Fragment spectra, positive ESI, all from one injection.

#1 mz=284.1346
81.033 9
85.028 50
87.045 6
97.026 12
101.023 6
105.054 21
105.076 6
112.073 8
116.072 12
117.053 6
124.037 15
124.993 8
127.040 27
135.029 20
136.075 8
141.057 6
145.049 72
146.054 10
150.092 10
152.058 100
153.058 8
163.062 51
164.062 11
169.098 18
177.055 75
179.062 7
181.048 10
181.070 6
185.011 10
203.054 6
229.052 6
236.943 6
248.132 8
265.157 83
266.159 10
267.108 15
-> Ion formula C10H22NO8+; adduct and structure open. A better scan would help confirm this. Some main peaks are unassigned, so the spectrum may be mixed. tR 37 s.

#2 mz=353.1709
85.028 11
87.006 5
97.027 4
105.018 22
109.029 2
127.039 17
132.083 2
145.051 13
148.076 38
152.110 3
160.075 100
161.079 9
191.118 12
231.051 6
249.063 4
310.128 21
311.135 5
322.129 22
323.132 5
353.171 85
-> Tentatively CNCCc1c[nH]c2ccc(OC3OC(CO)C(O)C(O)C3O)cc12 or a related isomer (C17H24N2O6, [M+H]+). Confidence 0.60. tR 32 s.
Ranked candidates for C17H24N2O6 [M+H]+: CNCCc1c[nH]c2ccc(OC3OC(CO)C(O)C(O)C3O)cc12: 60% | CNCCc1c[nH]c2cc(OC3OC(CO)C(O)C(O)C3O)ccc12 (in silico): 3% | not listed: 37%
Peaks: m/z 85.028 C4H5O2+ | m/z 105.018 C3H5O4+ | m/z 127.039 C6H7O3+ | m/z 148.076 C9H10NO+ | m/z 160.075 C10H10NO+ | m/z 191.118 C11H15N2O+ | m/z 310.128 C15H20NO6+ | m/z 322.129 C16H20NO6+ | m/z 353.171 precursor

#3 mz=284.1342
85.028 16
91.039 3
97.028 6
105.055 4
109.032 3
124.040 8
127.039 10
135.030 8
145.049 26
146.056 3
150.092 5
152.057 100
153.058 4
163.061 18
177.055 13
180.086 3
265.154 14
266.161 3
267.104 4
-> Tentative composition C10H22NO8+. Another ion of the same compound would help confirm this. Some main peaks are unassigned, so the spectrum may be mixed. tR 33 s.

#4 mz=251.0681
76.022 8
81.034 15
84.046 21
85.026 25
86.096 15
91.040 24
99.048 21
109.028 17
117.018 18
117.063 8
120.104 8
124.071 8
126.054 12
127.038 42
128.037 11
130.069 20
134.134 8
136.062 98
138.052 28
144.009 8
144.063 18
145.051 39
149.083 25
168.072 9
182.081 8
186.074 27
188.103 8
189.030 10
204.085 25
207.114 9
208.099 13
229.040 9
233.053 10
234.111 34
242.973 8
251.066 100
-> Fragments with one fitting formula: 91.040 C3H7O3+, 86.096 C5H12N+, 81.034 C5H5O+. tR 34 s.

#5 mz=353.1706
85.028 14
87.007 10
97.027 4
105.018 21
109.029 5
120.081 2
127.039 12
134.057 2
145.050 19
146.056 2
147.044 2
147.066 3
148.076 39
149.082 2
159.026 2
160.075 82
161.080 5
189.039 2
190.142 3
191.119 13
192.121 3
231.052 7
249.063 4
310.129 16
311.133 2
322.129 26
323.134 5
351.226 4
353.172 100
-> Tentatively CNCCc1c[nH]c2ccc(OC3OC(CO)C(O)C(O)C3O)cc12 or a related isomer (C17H24N2O6, [M+H]+). Confidence 0.59. tR 34 s.
Ranked candidates for C17H24N2O6 [M+H]+: CNCCc1c[nH]c2ccc(OC3OC(CO)C(O)C(O)C3O)cc12: 59% | CNCCc1c[nH]c2cc(OC3OC(CO)C(O)C(O)C3O)ccc12 (in silico): 3% | not listed: 38%
Peaks: m/z 85.028 C4H5O2+ | m/z 97.027 C5H5O2+ | m/z 105.018 C3H5O4+ | m/z 109.029 C6H5O2+ | m/z 127.039 C6H7O3+ | m/z 145.050 C6H9O4+ | m/z 148.076 C9H10NO+ | m/z 160.075 C10H10NO+ | m/z 191.119 C11H15N2O+ | m/z 310.129 C15H20NO6+ | m/z 322.129 C16H20NO6+ | m/z 353.172 precursor

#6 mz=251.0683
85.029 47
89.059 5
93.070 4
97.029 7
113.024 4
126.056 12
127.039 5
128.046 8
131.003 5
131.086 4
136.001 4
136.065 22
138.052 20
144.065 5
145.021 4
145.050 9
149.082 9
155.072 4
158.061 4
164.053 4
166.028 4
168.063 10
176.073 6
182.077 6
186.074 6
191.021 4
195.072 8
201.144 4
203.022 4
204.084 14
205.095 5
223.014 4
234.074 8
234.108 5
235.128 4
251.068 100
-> Fragments with one fitting formula: 144.065 C6H10NO3+, 131.086 C10H11+, 127.039 C6H7O3+, 126.056 C6H8NO2+, 97.029 C5H5O2+, 93.070 C7H9+, 89.059 C4H9O2+, 85.029 C4H5O2+. Formula candidates: C9H16O6P+ (score 0.15, explains 48%). tR 30 s.

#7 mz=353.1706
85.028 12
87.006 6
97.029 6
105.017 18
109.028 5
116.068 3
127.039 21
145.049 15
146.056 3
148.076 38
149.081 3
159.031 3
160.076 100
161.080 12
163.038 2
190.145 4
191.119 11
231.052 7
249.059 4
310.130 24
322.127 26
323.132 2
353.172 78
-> Tentatively CNCCc1c[nH]c2ccc(OC3OC(CO)C(O)C(O)C3O)cc12 or a related isomer (C17H24N2O6, [M+H]+). Confidence 0.60. tR 33 s.
Ranked candidates for C17H24N2O6 [M+H]+: CNCCc1c[nH]c2ccc(OC3OC(CO)C(O)C(O)C3O)cc12: 60% | CNCCc1c[nH]c2cc(OC3OC(CO)C(O)C(O)C3O)ccc12 (in silico): 3% | not listed: 37%
Peaks: m/z 85.028 C4H5O2+ | m/z 97.029 C5H5O2+ | m/z 105.017 C3H5O4+ | m/z 109.028 C6H5O2+ | m/z 127.039 C6H7O3+ | m/z 145.049 C6H9O4+ | m/z 148.076 C9H10NO+ | m/z 160.076 C10H10NO+ | m/z 191.119 C11H15N2O+ | m/z 310.130 C15H20NO6+ | m/z 322.127 C16H20NO6+ | m/z 353.172 precursor

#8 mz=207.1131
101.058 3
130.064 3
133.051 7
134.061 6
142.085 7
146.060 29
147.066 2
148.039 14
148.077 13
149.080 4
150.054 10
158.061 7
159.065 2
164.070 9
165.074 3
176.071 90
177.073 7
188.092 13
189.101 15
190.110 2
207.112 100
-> Likely formula C11H14N2O2 ([M+H]+, ion C11H15N2O2+). Likely class: Indoles and derivatives. Confidence 0.90. tR 26 s.
Ranked candidates for C11H14N2O2 [M+H]+: CN1CCC2(O)c3cc(O)ccc3NC12 (in silico): 9% | CN1CCC2(O)c3c(O)cccc3NC12 (in silico): 4% | 3-hydroxy-3-[2-(methylamino)ethyl]-1H-indol-2-one, CNCCC1(O)C(=O)Nc2ccccc21: 4% | not listed: 83%
Peaks: m/z 146.060 C9H8NO+ | m/z 148.039 C8H6NO2+ | m/z 148.077 C9H10NO+ | m/z 150.054 C8H8NO2+ | m/z 158.061 C10H8NO+ | m/z 164.070 C9H10NO2+ | m/z 176.071 C10H10NO2+ | m/z 189.101 C11H13N2O+ | m/z 207.112 precursor

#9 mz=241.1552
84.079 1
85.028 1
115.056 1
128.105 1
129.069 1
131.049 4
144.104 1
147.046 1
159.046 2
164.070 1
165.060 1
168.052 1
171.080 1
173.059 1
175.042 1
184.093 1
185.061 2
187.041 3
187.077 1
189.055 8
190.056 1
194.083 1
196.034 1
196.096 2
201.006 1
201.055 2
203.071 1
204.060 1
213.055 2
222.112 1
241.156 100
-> Tentative composition C12H21N2O3+. This spectrum alone may not be enough to confirm it. tR 27 s.

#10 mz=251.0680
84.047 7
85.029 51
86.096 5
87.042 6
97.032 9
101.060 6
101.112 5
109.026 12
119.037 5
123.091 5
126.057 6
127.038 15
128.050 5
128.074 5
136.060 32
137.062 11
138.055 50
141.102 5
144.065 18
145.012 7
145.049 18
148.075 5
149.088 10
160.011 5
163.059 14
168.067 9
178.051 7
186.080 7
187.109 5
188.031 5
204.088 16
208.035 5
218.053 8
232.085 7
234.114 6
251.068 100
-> Fragments with one fitting formula: 144.065 C6H10NO3+, 138.055 C7H8NO2+, 128.050 C9H6N+, 123.091 C7H11N2+, 86.096 C5H12N+, 85.029 C4H5O2+. tR 33 s.

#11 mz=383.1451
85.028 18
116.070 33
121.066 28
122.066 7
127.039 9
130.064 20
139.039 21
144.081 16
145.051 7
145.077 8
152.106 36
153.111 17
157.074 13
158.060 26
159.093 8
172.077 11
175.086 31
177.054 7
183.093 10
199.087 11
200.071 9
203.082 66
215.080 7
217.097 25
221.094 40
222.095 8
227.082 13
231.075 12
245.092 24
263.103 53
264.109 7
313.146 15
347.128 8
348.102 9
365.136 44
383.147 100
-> Likely formula C17H22N2O8 ([M+H]+, ion C17H23N2O8+). Confidence 0.88. tR 34 s.
Peaks: m/z 85.028 C4H5O2+ | m/z 116.070 C5H10NO2+ | m/z 121.066 C8H9O+ | m/z 127.039 C6H7O3+ | m/z 130.064 C9H8N+ | m/z 139.039 C7H7O3+ | m/z 144.081 C10H10N+ | m/z 158.060 C10H8NO+ | m/z 159.093 C10H11N2+ | m/z 175.086 C10H11N2O+ | m/z 177.054 C10H9O3+ | m/z 199.087 C12H11N2O+ | m/z 200.071 C12H10NO2+ | m/z 203.082 C11H11N2O2+ | m/z 217.097 C12H13N2O2+ | m/z 231.075 C12H11N2O3+ | m/z 245.092 C13H13N2O3+ | m/z 263.103 C13H15N2O4+ | m/z 383.147 precursor

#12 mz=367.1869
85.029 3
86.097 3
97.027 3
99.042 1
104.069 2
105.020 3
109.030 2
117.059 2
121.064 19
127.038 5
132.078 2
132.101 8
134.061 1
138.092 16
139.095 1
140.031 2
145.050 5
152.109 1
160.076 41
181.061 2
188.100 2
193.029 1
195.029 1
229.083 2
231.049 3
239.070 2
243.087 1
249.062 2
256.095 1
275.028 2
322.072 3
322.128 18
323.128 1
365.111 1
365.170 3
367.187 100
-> Likely formula C18H26N2O6 ([M+H]+, ion C18H27N2O6+). Confidence 0.89. tR 30 s.
Ranked candidates for C18H26N2O6 [M+H]+: CN(C)CCc1c[nH]c2ccc(OC3OC(CO)C(O)C(O)C3O)cc12: 49% | CN(C)CCc1c[nH]c2cc(OC3OC(CO)C(O)C(O)C3O)ccc12: 15% | CN(C)CCc1c[nH]c2cccc(OC3(CO)OC(CO)C(O)C3O)c12: 4% | not listed: 32%
Peaks: m/z 85.029 C4H5O2+ | m/z 86.097 C5H12N+ | m/z 97.027 C5H5O2+ | m/z 121.064 C8H9O+ | m/z 127.038 C6H7O3+ | m/z 132.101 C6H14NO2+ | m/z 138.092 C8H12NO+ | m/z 145.050 C6H9O4+ | m/z 160.076 C10H10NO+ | m/z 181.061 C8H9N2O3+ | m/z 322.128 C16H20NO6+ | m/z 367.187 precursor

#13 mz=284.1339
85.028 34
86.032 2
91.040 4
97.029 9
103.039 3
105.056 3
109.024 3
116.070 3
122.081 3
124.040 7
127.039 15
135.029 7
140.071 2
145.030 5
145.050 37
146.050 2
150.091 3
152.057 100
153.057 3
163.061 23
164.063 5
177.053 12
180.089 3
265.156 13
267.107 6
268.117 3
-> Tentative composition C10H22NO8+. Another ion of the same compound would help confirm this. Some main peaks are unassigned, so the spectrum may be mixed. tR 34 s.

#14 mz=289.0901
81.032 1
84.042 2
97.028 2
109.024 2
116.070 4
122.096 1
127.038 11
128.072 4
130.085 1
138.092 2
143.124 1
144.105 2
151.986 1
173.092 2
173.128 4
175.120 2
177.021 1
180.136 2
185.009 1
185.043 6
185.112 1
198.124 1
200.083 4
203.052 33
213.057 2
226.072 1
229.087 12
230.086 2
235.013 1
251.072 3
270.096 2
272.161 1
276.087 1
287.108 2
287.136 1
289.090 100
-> Ion formula C10H18NaO8+; adduct and structure open. A better scan would help confirm this. tR 30 s.

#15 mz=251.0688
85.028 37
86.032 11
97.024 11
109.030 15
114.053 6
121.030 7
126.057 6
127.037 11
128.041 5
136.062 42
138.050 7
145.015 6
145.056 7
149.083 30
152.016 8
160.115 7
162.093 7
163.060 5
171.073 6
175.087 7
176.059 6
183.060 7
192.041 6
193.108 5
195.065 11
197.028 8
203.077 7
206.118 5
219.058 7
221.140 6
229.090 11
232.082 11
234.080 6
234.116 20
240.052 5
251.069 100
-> Fragments with one fitting formula: 85.028 C4H5O2+. tR 36 s.

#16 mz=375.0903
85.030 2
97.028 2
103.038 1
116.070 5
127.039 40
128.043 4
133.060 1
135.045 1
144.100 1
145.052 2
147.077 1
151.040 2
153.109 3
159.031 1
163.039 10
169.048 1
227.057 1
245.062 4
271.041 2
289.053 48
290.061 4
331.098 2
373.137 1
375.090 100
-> Tentative composition C15H19O11+. A better scan would help confirm this. tR 33 s.

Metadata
Organism or sample type: Citrus sinensis
MS platform: maXis 4G
Preparation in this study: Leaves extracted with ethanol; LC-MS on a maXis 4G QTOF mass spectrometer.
Material: leaf
Method: maXis 4G LC-MS
Extract: ethanol
Data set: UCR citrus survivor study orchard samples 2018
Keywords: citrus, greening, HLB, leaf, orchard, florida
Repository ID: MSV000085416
